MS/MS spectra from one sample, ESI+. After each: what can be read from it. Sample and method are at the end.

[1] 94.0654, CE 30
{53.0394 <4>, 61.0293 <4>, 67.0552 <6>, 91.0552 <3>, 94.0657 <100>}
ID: Best ion formula, uncertain: C6H8N+. Confidence 0.89. Retention time: 731 s.
Annotated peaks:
94.0657 = C6H8N+ precursor
67.0552 = C5H7+
53.0394 = C4H5+

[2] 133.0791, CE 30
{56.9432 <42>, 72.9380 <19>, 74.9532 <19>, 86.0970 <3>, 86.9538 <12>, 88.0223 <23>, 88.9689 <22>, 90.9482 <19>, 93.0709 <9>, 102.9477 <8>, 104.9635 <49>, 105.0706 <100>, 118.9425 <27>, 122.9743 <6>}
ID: Best ion formula, uncertain: C5H13N2S+. Some main peaks are unassigned, so the spectrum may be mixed. Retention time: 731 s.

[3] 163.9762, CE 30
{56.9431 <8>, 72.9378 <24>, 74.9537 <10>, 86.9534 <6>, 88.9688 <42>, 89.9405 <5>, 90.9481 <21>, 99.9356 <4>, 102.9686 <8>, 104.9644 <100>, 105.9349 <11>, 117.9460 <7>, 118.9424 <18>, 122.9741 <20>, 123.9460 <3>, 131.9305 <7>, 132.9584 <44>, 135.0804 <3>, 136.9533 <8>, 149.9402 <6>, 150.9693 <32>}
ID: Likely inorganic or metal-containing ion. Confidence 0.80. Retention time: 731 s.

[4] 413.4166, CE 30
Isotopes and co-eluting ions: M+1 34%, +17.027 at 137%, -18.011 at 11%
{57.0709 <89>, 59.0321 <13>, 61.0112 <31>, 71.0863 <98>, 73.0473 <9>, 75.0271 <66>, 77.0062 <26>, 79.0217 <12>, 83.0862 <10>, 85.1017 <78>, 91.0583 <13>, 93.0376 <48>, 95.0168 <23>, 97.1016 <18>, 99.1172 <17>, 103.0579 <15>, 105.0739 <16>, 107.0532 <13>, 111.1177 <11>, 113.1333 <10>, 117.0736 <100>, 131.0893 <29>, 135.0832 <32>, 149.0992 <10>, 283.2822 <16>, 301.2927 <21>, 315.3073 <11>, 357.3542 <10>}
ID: Low-mass fragments fit 113.1333 C8H17+, 111.1177 C8H15+, 99.1172 C7H15+, 97.1016 C7H13+, 85.1017 C6H13+, 83.0862 C6H11+, 71.0863 C5H11+. Retention time: 732 s.

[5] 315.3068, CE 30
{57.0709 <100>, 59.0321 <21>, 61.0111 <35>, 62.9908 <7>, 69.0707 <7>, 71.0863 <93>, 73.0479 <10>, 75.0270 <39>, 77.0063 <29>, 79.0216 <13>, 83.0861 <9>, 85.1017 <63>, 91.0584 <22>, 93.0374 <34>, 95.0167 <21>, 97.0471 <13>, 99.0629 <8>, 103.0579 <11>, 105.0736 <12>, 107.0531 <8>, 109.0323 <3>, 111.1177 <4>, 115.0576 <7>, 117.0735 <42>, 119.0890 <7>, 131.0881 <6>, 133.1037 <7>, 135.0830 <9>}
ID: Low-mass fragments fit 85.1017 C6H13+, 83.0861 C6H11+, 71.0863 C5H11+, 69.0707 C5H9+. Retention time: 732 s.

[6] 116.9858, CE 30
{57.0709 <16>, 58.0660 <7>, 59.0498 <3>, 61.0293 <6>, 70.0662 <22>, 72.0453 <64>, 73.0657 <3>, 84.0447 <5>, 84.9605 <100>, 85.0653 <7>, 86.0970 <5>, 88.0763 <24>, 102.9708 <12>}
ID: Mass differences fit CH4O to 84.9605. Retention time: 733 s.

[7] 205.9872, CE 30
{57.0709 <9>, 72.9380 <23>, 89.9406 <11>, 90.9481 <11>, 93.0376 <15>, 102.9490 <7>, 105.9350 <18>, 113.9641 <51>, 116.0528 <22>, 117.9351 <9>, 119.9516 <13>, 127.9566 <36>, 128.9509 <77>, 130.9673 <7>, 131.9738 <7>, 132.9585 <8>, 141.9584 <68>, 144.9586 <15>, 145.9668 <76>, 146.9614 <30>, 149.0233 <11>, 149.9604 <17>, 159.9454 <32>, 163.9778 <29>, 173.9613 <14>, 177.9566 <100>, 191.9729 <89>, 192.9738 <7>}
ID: Likely inorganic or metal-containing ion. Confidence 0.80. Retention time: 733 s.

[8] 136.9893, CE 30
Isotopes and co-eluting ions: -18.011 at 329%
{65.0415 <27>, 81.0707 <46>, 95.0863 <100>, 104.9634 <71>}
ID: Likely iron adduct ion: FeC2H9O3+. A better scan would help confirm this. Confidence 0.93. Retention time: 733 s.

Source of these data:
Source: Homo sapiens
Acquired on: Agilent 6545 QTOF
Sample: genotype: control (empty vector); extract: 80% methanol; material: breast cancer cells; strain: MDA-MB-231; chromatography: Reversed phase; Agilent InfityLab Poroshell 120 SB-C18 (100 x 2.1mm, 2.7um)
Project: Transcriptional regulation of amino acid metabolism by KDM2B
